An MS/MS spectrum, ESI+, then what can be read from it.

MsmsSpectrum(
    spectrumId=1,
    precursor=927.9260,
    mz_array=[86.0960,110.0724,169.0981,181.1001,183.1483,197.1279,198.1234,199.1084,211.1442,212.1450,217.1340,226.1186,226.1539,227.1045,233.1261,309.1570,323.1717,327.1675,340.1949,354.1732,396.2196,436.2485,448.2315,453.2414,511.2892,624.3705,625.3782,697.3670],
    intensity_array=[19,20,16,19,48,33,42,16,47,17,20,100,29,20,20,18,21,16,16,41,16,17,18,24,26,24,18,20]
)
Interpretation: Small ions: 86.0960 C5H12N+. Observed at 299 s.

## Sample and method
Organism or sample type: Homo sapiens
Acquired on: maXis
Sample: extract: methanol-water (4:1); method: positive ESI, C18 RP-UPLC, maXis Impact, 10 uL injection; clinical group: healthy; material: breast milk
Keywords: breast milk, GNPS, SEED CMI
